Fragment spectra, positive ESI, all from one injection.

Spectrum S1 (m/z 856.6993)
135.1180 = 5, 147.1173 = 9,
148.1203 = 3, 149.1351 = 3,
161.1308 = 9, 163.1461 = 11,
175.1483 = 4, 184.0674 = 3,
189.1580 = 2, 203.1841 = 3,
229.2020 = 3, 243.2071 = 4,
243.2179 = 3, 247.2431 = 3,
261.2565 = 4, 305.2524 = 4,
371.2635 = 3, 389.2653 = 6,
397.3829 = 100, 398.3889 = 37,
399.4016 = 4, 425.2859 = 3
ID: [M+NH4]+ of C53H90O7; a weak lead is CCCCCC=CCC=CCCCCCCCC(=O)OCC1OC(OC2CCC3(C)C(=CCC4C3CCC3(C)C(C(C)CCC(CC)C(C)C)CCC43)C2)C(O)C(O)C1O or something close to it. Class: Steroids and steroid derivatives. It comes off at 6.0 min. Energy setting: 20.
Fragment ions: 147.1173 C11H15+; 175.1483 C13H19+; 397.3829 C29H49+
Chance of each structure for C53H90O7 [M+NH4]+: CCCCCC=CCC=CCCCCCCCC(=O)OCC1OC(OC2CCC3(C)C(=CCC4C3CCC3(C)C(C(C)CCC(CC)C(C)C)CCC43)C2)C(O)C(O)C1O 0.62; CCCCCC=CCC=CCCCCCCCC(=O)OC1C(O)C(CO)OC(OC2CCC3(C)C(=CCC4C3CCC3(C)C(C(C)CCC(CC)C(C)C)CCC43)C2)C1O 0.09; other 0.29

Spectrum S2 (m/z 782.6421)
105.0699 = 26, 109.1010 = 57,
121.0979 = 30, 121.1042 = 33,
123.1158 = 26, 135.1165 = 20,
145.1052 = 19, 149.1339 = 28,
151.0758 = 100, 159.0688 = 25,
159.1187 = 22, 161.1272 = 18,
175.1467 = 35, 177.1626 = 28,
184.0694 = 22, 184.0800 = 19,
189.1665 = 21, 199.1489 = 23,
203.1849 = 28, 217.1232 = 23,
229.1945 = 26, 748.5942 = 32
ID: By mass alone: 135.1165 C10H15+, 109.1010 C8H13+, 105.0699 C8H9+. It comes off at 6.0 min. Energy setting: 20.

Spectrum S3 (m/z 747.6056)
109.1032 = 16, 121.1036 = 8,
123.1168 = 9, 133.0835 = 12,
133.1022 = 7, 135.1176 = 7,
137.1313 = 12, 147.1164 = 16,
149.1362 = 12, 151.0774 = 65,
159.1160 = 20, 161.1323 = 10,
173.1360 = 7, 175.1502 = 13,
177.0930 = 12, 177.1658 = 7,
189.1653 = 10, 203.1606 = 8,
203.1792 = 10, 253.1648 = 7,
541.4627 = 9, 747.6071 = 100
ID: By mass alone: 161.1323 C12H17+, 147.1164 C11H15+, 135.1176 C10H15+, 133.1022 C10H13+, 123.1168 C9H15+. It comes off at 6.0 min. Energy setting: 20.

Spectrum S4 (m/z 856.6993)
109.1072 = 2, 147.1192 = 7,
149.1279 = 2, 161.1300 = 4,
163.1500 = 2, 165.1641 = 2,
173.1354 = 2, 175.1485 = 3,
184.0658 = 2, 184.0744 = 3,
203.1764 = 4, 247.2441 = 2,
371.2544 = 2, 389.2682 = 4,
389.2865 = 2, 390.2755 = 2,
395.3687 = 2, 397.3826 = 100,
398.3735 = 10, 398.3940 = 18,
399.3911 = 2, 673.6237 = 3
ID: CCCCCC=CCC=CCCCCCCCC(=O)OCC1OC(OC2CCC3(C)C(=CCC4C3CCC3(C)C(C(C)CCC(CC)C(C)C)CCC43)C2)C(O)C(O)C1O or a close isomer (C53H90O7, [M+NH4]+). Class: Steroids and steroid derivatives. A better scan would help confirm this. It comes off at 6.0 min. Energy setting: 20.
Fragment ions: 397.3826 C29H49+
Chance of each structure for C53H90O7 [M+NH4]+: CCCCCC=CCC=CCCCCCCCC(=O)OCC1OC(OC2CCC3(C)C(=CCC4C3CCC3(C)C(C(C)CCC(CC)C(C)C)CCC43)C2)C(O)C(O)C1O 0.26; CCCCCCC=CCC=CCCCCCCC(=O)OCC1OC(OC2CCC3(C)C(=CCC4C3CCC3(C)C(C(C)CCC(CC)C(C)C)CCC43)C2)C(O)C(O)C1O 0.04; CCCCCCC=CCC=CCCCCCCCC(=O)OCC1OC(OC2CCC3(C)C(=CCC4C3CCC3(C)C(C(C)CCC(C)C(C)C)CCC43)C2)C(O)C(O)C1O 0.04; other 0.66

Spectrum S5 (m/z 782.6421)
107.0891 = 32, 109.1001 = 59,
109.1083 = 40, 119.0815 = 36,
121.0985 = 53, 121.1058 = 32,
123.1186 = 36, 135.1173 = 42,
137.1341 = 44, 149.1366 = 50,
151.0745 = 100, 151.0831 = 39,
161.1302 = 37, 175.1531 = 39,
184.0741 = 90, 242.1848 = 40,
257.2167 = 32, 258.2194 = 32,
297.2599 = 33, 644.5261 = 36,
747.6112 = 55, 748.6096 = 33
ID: By mass alone: 135.1173 C10H15+, 119.0815 C4H11N2O2+. It comes off at 6.0 min. Energy setting: 20.

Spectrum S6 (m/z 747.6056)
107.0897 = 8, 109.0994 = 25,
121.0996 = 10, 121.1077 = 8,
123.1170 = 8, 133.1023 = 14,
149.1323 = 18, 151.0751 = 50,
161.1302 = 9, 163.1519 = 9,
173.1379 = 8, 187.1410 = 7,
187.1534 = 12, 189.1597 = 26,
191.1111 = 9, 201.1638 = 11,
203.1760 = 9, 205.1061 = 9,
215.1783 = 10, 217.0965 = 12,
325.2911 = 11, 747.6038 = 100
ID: By mass alone: 149.1323 C11H17+, 123.1170 C9H15+. It comes off at 6.0 min. Energy setting: 20.

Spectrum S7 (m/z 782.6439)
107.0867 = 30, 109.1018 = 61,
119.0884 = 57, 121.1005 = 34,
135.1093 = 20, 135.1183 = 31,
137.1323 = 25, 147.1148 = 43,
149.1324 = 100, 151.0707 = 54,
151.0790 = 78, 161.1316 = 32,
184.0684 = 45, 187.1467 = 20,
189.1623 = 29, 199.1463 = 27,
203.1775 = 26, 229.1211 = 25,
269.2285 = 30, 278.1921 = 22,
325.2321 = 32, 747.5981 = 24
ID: By mass alone: 149.1324 C11H17+, 137.1323 C10H17+, 109.1018 C8H13+. It comes off at 6.0 min. Energy setting: 20.

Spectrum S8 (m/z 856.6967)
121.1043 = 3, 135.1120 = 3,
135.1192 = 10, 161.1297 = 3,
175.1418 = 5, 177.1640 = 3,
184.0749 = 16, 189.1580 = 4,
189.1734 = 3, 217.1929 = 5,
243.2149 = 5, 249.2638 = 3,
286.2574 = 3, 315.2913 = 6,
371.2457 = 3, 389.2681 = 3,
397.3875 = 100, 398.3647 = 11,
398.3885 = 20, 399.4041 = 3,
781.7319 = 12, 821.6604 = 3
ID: The ion is C53H94NO7+. A better scan would help confirm this. It comes off at 6.0 min. Energy setting: 20.

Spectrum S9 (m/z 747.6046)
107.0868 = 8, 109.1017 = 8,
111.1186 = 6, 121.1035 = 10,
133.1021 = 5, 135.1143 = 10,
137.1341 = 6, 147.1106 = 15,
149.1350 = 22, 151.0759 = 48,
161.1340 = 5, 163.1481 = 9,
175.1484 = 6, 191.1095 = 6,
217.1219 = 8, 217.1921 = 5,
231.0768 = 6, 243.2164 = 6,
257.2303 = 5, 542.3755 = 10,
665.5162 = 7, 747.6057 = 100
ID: By mass alone: 163.1481 C12H19+, 133.1021 C10H13+, 109.1017 C8H13+. It comes off at 6.0 min. Energy setting: 20.

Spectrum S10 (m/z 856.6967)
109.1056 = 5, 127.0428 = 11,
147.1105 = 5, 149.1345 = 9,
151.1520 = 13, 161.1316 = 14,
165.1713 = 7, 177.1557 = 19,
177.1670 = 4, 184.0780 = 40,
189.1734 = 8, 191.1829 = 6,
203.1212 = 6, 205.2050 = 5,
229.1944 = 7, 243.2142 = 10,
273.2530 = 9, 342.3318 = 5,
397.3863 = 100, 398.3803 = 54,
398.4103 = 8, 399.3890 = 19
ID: The ion is C53H94NO7+. A better scan would help confirm this. It comes off at 6.1 min. Energy setting: 20.

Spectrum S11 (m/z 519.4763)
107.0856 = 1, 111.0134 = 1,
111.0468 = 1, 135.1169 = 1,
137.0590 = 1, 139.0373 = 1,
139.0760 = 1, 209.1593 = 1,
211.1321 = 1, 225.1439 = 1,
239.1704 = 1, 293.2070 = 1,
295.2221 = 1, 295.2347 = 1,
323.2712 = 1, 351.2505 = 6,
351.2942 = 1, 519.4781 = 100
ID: By mass alone: 135.1169 C10H15+, 107.0856 C8H11+. It comes off at 6.1 min. Energy setting: 20.

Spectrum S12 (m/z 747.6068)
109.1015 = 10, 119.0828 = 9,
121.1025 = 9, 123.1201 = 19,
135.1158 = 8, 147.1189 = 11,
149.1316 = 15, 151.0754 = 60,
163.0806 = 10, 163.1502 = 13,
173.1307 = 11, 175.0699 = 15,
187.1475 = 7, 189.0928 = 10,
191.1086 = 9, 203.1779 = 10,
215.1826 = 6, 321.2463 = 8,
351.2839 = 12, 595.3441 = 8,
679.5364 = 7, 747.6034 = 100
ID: By mass alone: 109.1015 C8H13+. It comes off at 6.1 min. Energy setting: 20.

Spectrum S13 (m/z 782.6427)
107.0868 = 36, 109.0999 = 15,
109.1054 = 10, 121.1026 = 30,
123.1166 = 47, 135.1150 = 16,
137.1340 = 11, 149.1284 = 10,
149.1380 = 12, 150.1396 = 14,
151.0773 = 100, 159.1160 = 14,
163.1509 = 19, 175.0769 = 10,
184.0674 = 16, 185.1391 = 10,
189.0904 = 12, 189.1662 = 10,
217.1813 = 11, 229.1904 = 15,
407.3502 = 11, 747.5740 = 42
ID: By mass alone: 149.1284 C6H17N2O2+, 123.1166 C9H15+. It comes off at 6.1 min. Energy setting: 20.

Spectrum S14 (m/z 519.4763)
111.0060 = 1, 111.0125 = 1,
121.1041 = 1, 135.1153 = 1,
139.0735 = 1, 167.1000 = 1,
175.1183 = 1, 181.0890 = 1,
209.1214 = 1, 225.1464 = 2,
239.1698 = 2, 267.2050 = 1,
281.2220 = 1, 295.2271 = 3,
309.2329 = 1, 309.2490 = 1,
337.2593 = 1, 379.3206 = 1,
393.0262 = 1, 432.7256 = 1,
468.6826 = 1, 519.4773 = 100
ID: Tentative composition C34H63O3+. It comes off at 6.1 min. Energy setting: 20.

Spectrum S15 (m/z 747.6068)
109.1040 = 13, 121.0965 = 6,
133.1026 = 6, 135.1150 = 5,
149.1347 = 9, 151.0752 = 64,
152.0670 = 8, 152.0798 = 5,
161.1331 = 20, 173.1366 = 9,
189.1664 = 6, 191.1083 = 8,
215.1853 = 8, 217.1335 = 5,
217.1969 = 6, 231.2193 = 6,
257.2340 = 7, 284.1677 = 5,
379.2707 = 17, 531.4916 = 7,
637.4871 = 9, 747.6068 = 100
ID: By mass alone: 161.1331 C12H17+. It comes off at 6.1 min. Energy setting: 20.

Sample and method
Listed for the study as a whole: Oryza sativa, blank sample, Lactuca sativa var. capitata, Allium cepa
Instrument: Waters Xevo G2 Q-Tof
Run details: tissue: leaf, stem; organism: Lindera praecox
Title: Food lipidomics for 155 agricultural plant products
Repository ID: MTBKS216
